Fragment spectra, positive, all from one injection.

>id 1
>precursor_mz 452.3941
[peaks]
	435.3678,100 <C24H51O6+ (NH3 lost)>
	436.3668,26
	239.1503,16 <C10H23O6+>
	452.3933,16 <C24H54NO6+ precursor>
	133.0847,15
	177.1098,7
	89.0602,5
	285.2771,4
	329.3052,4
	240.1546,3
	195.1168,3
	421.2355,2
	163.0754,2
	388.3197,2
	111.1159,2
	113.1336,2
	134.0876,2
	437.3751,2
	335.1926,2
	233.0793,1
	178.1072,1
	238.9658,1
	263.1225,1
	310.2624,1
$$$$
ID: [M+NH4]+ of C24H50O6; a weak lead is CCCCCCCCCCCCCCOCCOCCOCCOCCOCCO or something close to it. Likely class: Organooxygen compounds. Eluted at 7.2 min.
Candidates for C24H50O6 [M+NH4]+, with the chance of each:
CCCCCCCCCCCCCCOCCOCCOCCOCCOCCO, p=0.65
none of these, p=0.35

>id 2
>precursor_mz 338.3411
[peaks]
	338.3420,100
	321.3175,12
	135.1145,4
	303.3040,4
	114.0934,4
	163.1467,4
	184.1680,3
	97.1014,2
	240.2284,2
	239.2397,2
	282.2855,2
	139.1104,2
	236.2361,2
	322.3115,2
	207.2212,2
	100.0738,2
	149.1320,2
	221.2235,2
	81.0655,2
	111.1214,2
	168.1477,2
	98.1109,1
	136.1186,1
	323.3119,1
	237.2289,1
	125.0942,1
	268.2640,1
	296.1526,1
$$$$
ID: The ion is C22H44NO+. Eluted at 8.3 min.

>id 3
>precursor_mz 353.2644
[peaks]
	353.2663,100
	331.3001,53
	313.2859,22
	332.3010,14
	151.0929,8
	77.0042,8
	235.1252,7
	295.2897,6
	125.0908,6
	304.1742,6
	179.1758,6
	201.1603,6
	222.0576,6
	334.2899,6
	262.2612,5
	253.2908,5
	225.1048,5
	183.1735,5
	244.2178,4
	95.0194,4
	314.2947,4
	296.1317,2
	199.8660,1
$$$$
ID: The ion is C19H38NaO4+. This ion alone may not settle the call. Eluted at 7.0 min.

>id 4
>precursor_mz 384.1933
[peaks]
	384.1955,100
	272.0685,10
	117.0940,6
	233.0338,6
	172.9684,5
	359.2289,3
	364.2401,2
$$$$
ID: The ion is C24H27NNaO2+. This ion alone may not settle the call. Eluted at 7.2 min.

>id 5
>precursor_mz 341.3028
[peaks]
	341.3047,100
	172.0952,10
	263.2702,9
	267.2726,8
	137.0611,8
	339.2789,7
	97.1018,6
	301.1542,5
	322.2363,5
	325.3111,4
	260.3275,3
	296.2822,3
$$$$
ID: Ion formula probably C21H41O3+. A better scan would help confirm this. Eluted at 7.7 min.

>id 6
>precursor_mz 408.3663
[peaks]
	391.3437,100 <C22H47O5+ (NH3 lost)>
	392.3451,22
	195.1207,18
	408.3663,10 <C22H50NO5+ precursor>
	177.1153,6
	196.1252,5
	197.2233,4
	330.3103,4
	85.1044,3
	203.0988,3
	339.2248,3
	133.0911,3
	211.0335,3
	314.1669,3
	242.2611,3
	340.2213,3
	317.0886,3
	107.0721,2
	133.0763,2
	393.3551,2
	293.1526,2
	381.3126,2
	149.0278,2
	285.2800,2
	235.9870,2
	337.1826,2
	348.3243,2
	392.2807,1
$$$$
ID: Ion C22H50NO5+, likely [M+NH4]+ of C22H46O5; structure open. A better scan would help confirm this. Eluted at 7.3 min.
Candidates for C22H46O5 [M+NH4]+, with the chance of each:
2-[2-[2-(2-tetradecoxyethoxy)ethoxy]ethoxy]ethanol, CCCCCCCCCCCCCCOCCOCCOCCOCCO, p=0.33
none of these, p=0.67

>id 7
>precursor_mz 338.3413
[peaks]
	338.3412,100 <C22H44NO+ precursor>
	321.3145,19 <C22H41O+ (NH3 lost)>
	184.1705,5 <C11H22NO+>
	97.1019,5 <C7H13+>
	97.0638,5 <C6H9O+>
	95.0849,4 <C7H11+>
	170.1528,3 <C10H20NO+>
	125.0928,3
	109.0981,3
	322.3125,3 <C21H40NO+ (CH4 lost)>
	93.0695,3 <C7H9+>
	111.1171,3 <C8H15+>
	205.1914,3
	303.3129,2
	181.1570,2
	163.1471,2 <C12H19+>
	268.2664,2
	111.0863,2
	323.3178,2
	156.1321,2
	167.1479,2
	198.1825,2
	247.1667,2
	121.1069,2
	167.1770,2
	234.2277,2
	282.2674,2
	296.1463,2
$$$$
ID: A weak lead: FA 22:1 amide, C22H43NO, [M+H]+. Eluted at 8.3 min.

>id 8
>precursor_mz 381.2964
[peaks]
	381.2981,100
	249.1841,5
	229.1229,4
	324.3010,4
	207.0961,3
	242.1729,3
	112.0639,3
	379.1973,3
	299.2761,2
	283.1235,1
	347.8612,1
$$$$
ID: The ion is C21H42NaO4+. This ion alone may not settle the call. Eluted at 7.7 min.

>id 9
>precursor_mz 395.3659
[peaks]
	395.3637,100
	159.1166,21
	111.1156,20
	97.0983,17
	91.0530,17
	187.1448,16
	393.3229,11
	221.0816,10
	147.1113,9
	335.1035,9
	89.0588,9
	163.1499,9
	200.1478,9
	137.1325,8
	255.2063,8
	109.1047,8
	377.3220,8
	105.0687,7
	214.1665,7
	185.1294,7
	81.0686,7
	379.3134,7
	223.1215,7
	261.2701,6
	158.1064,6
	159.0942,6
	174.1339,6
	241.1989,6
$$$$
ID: Ion formula probably C29H47+. A better scan would help confirm this. Eluted at 7.1 min.

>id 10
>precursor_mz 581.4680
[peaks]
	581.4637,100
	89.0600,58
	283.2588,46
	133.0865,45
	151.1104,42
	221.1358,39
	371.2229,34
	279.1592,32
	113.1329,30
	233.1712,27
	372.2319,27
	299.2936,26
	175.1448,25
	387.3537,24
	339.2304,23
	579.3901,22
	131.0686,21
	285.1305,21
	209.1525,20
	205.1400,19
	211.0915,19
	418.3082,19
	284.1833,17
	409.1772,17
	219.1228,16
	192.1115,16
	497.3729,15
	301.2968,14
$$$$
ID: By mass alone: 133.0865 C6H13O3+, 113.1329 C8H17+, 89.0600 C4H9O2+. Eluted at 7.5 min.

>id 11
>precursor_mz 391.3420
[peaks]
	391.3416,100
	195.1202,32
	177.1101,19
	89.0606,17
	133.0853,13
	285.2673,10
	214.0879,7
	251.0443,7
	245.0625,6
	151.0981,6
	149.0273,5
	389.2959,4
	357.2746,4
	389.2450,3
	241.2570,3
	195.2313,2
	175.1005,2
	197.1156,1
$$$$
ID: Ion C22H47O5+, likely [M+H]+ of C22H46O5; structure open. Eluted at 7.3 min.

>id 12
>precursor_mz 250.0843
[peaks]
	250.0857,100 <C16H12NO2+ precursor>
	232.0771,81 <C16H10NO+ (H2O lost)>
	203.0729,26 <C15H9N+•>
	204.0781,17
	193.0817,16
	177.0722,13
	232.1522,12
	182.0986,10
	233.0803,10
	176.0630,9 <C14H8+•>
	204.1139,7
$$$$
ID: Ion C16H12NO2+, likely [M+H]+ of C16H11NO2; structure open. A better scan would help confirm this. Eluted at 7.2 min.

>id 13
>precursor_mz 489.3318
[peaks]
	489.3304,100 <C31H46NaO3+ precursor>
	265.0826,98 <C15H14NaO3+>
	377.2055,43 <C23H30NaO3+>
	185.1125,23
	465.3228,9
	235.1347,8
	266.0856,7
	378.1850,7
	179.1808,7
	487.2471,6
	487.3944,6
	319.1049,6
	341.1710,6
	270.1904,6
	343.7656,6
	449.3383,4
	267.0327,3
	318.1621,3
	487.3151,3
	171.1353,3
$$$$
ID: Ion formula probably C31H46NaO3+. This ion alone may not settle the call. Eluted at 7.9 min.

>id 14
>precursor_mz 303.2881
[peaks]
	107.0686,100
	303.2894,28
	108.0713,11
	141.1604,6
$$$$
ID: Ion formula probably C18H39O3+. A better scan would help confirm this. Much of the strong signal is not assigned to this ion. Eluted at 7.3 min.

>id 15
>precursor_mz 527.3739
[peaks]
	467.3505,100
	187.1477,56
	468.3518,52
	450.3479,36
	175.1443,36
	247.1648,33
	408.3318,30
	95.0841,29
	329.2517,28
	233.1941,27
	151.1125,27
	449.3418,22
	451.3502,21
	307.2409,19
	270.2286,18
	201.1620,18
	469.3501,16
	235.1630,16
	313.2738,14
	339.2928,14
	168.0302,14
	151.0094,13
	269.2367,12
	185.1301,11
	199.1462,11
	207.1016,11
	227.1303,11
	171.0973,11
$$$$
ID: Ion formula probably C33H51O5+. A better scan would help confirm this. Much of the strong signal is not assigned to this ion. Eluted at 7.8 min.

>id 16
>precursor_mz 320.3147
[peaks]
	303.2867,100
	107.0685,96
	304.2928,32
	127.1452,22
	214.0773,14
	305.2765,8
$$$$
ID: Ion formula probably C18H42NO3+. A better scan would help confirm this. Much of the strong signal is not assigned to this ion. Eluted at 7.3 min.

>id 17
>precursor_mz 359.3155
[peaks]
	341.3045,100 <C21H41O3+ (H2O lost)>
	267.2672,89 <C18H35O+ (C3H8O3 lost)>
	342.3070,32
	95.0879,25
	268.2688,24
	123.1160,13 <C9H15+>
	285.2728,13
	249.2538,7
	75.0444,6 <C3H7O2+>
	109.1041,6
	359.3133,5 <C21H43O4+ precursor>
	97.1001,5 <C7H13+>
	151.1412,4
	284.1622,4
	127.1505,4
	303.2964,4
	96.0913,4
	81.0796,3
	193.1925,3
	102.0632,3
	111.1152,3
	316.2856,3
	167.1735,3
	357.1848,3
	195.1752,3
	343.3306,3
	137.1338,2
	298.2682,2
$$$$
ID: A weak lead: MG 18:0, C21H42O4, [M+H]+. A better scan would help confirm this. Eluted at 7.7 min.

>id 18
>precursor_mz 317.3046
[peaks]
	107.0694,100 <C4H11O3+>
	89.0603,21
	315.1893,7
	266.7180,2
$$$$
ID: Ion formula probably C19H41O3+. Eluted at 7.6 min.

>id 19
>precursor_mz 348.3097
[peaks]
	313.2729,100 <C19H37O3+ (H2O + NH3 lost)>
	331.2817,69 <C19H39O4+ (NH3 lost)>
	314.2728,36
	257.2458,27 <C16H33O2+ (C3H9NO2 lost)>
	239.2378,24 <C16H31O+>
	240.2407,10
	101.0595,10 <C5H9O2+>
	333.3066,10
	304.2591,10
	137.1316,8 <C10H17+>
	295.1982,7
	332.2850,7
	109.1032,7
	331.2106,6
	317.8273,6
	265.0190,3
	332.8064,3
$$$$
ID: Likely the lipid MG 16:0 (C19H38O4, [M+NH4]+). Eluted at 7.1 min.

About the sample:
Organism: Homo sapiens
Mass spectrometer: maXis
Preparation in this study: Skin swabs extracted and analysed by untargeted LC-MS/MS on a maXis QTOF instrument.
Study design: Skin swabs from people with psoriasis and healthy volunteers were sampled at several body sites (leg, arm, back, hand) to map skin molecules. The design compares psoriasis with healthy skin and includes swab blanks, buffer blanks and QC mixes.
Material: skin swab
Clinical group: healthy
Dataset: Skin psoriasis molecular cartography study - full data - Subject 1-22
